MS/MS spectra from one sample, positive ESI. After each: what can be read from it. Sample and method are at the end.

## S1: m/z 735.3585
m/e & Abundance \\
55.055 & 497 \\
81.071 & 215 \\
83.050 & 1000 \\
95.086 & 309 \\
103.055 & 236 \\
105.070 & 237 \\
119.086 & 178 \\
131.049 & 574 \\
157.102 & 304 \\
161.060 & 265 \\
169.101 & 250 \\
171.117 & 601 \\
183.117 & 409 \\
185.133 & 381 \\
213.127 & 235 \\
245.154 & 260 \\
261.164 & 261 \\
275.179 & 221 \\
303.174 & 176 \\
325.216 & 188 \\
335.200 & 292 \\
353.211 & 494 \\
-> Tentative composition C38H55O14+. Confidence 0.60. CE 27.5.
Annotated peaks: 353.211 C23H29O3+; 325.216 C22H29O2+; 261.164 C20H21+; 245.154 C16H21O2+; 213.127 C15H17O+; 185.133 C14H17+; 183.117 C14H15+; 171.117 C13H15+; 169.101 C13H13+; 161.060 C10H9O2+; 157.102 C12H13+; 131.049 C9H7O+; 119.086 C9H11+; 105.070 C8H9+; 103.055 C8H7+; 95.086 C7H11+; 83.050 C5H7O+; 81.071 C6H9+; 55.055 C4H7+
Chance of each structure for C38H54O14 [M+H]+: CC(=O)OC1CCC2(C)C3CC(O)C4(C)C5C(CC4(CO)C3=CCC2C1(C)C(=O)OC1OC(CO)C(O)C(O)C1O)OC(=O)C5CC(=O)C=C(C)C: 14%; not listed: 86%

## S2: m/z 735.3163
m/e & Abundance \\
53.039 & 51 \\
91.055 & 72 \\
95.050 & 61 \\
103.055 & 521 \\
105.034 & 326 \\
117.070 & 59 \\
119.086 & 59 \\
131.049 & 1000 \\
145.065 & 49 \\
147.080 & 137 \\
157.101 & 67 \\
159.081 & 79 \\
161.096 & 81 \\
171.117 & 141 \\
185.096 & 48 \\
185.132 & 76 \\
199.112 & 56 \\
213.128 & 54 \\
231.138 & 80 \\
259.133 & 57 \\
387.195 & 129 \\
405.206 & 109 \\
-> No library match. Candidate ion formulas, none certain: C44H47O10+ (97% of fragment height). Top candidate: [M+H]+ of C44H46O10. Assuming C44H47O10+: peaks explained: 405.206 C26H29O4+, 387.195 C26H27O3+, 259.133 C16H19O3+, 231.138 C15H19O2+, 213.128 C15H17O+, 199.112 C14H15O+, 185.132 C14H17+, 185.096 C13H13O+, 171.117 C13H15+, 161.096 C11H13O+, 159.081 C11H11O+, 157.101 C12H13+, 147.080 C10H11O+, 145.065 C10H9O+, 131.049 C9H7O+, 119.086 C9H11+, 117.070 C9H9+, 105.034 C7H5O+, 103.055 C8H7+, 95.050 C6H7O+, 91.055 C7H7+, 53.039 C4H5+. CE 27.5.

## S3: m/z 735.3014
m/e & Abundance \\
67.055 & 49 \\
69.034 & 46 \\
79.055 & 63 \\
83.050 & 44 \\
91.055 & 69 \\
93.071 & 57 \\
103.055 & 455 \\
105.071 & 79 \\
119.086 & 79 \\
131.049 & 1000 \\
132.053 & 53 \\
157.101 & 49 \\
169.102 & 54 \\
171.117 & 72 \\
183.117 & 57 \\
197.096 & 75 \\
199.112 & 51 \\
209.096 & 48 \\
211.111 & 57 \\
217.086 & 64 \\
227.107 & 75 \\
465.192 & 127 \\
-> Ion C40H47O13+, likely [M+H]+ of C40H46O13; structure open. Confidence 0.73. CE 27.5.
Annotated peaks: 465.192 C27H29O7+; 227.107 C15H15O2+; 217.086 C13H13O3+; 209.096 C15H13O+; 199.112 C14H15O+; 197.096 C14H13O+; 183.117 C14H15+; 171.117 C13H15+; 169.102 C13H13+; 157.101 C12H13+; 131.049 C9H7O+; 119.086 C9H11+; 105.071 C8H9+; 103.055 C8H7+; 93.071 C7H9+; 91.055 C7H7+; 83.050 C5H7O+; 79.055 C6H7+; 69.034 C4H5O+; 67.055 C5H7+

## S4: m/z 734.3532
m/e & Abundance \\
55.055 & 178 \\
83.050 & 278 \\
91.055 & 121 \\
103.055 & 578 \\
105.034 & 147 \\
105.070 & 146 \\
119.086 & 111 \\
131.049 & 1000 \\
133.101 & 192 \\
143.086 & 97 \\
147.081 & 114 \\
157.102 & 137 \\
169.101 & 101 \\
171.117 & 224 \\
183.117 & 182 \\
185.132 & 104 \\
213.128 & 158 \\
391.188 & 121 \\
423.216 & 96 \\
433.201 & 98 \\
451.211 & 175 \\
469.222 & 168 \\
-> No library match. Formula: undetermined. Small ions: 171.117 C13H15+, 169.101 C13H13+, 157.102 C12H13+, 143.086 C11H11+, 133.101 C10H13+, 119.086 C9H11+, 105.070 C8H9+, 103.055 C8H7+, 91.055 C7H7+. CE 27.5.

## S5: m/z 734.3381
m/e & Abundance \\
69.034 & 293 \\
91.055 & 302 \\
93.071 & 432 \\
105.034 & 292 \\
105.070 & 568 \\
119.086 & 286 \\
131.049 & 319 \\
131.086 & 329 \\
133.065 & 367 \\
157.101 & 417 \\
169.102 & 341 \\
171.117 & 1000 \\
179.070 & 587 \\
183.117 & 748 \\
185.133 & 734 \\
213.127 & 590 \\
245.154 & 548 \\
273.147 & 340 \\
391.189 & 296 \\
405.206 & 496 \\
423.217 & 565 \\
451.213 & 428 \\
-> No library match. Formula: undetermined. Small ions: 171.117 C13H15+, 169.102 C13H13+, 157.101 C12H13+, 131.086 C10H11+, 119.086 C9H11+, 105.070 C8H9+, 93.071 C7H9+, 91.055 C7H7+, 69.034 C4H5O+. CE 27.5.

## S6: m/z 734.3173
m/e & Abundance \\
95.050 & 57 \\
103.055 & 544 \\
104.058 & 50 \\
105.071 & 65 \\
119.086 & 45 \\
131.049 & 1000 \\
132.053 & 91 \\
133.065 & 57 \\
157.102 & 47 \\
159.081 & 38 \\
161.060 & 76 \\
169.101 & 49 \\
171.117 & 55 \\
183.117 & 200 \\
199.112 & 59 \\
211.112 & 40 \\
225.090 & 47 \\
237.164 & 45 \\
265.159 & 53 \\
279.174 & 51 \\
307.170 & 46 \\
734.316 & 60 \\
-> Ion C40H48NO12+, likely [M+NH4]+ of C40H44O12; structure open. Confidence 0.70. CE 27.5.
Annotated peaks: 734.316 precursor; 307.170 C21H23O2+; 265.159 C19H21O+; 237.164 C18H21+; 211.112 C15H15O+; 199.112 C14H15O+; 183.117 C14H15+; 171.117 C13H15+; 169.101 C13H13+; 161.060 C10H9O2+; 157.102 C12H13+; 133.065 C9H9O+; 131.049 C9H7O+; 119.086 C9H11+; 105.071 C8H9+; 103.055 C8H7+; 95.050 C6H7O+

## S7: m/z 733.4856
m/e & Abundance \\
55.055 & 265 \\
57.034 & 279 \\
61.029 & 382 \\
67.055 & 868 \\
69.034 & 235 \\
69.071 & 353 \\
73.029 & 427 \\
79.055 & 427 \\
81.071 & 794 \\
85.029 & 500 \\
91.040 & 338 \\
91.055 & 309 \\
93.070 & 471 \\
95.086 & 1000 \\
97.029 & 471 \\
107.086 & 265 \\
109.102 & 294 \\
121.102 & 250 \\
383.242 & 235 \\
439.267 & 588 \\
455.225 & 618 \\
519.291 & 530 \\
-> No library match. Formula: undetermined. Small ions: 121.102 C9H13+, 109.102 C8H13+, 107.086 C8H11+, 97.029 C5H5O2+, 95.086 C7H11+, 93.070 C7H9+, 91.055 C7H7+, 91.040 C3H7O3+, 85.029 C4H5O2+, 81.071 C6H9+, 73.029 C3H5O2+, 69.071 C5H9+, 69.034 C4H5O+. CE 27.5.

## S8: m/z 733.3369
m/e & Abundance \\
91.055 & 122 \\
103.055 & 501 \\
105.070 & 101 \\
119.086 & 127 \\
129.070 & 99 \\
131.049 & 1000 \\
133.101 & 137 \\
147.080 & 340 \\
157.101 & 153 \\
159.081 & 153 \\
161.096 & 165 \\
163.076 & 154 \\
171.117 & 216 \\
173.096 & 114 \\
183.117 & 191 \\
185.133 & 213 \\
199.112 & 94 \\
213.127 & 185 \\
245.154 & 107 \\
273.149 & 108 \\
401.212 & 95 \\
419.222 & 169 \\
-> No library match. Candidate ion formulas, none certain: C45H49O9+ (100% of fragment height). Top candidate: [M+H]+ of C45H48O9. Assuming C45H49O9+: main product ions: 419.222 C27H31O4+, 401.212 C27H29O3+, 273.149 C17H21O3+, 245.154 C16H21O2+, 213.127 C15H17O+, 199.112 C14H15O+, 185.133 C14H17+, 183.117 C14H15+, 173.096 C12H13O+, 171.117 C13H15+, 163.076 C10H11O2+, 161.096 C11H13O+, 159.081 C11H11O+, 157.101 C12H13+, 147.080 C10H11O+, 133.101 C10H13+, 131.049 C9H7O+, 129.070 C10H9+, 119.086 C9H11+, 105.070 C8H9+, 103.055 C8H7+, 91.055 C7H7+. CE 27.5.

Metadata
Study organism: Melia azedarach
Instrument: Q Exactive
Data set: Reference metabolome of Melia azedarach, several tissues, redundant spectra removed
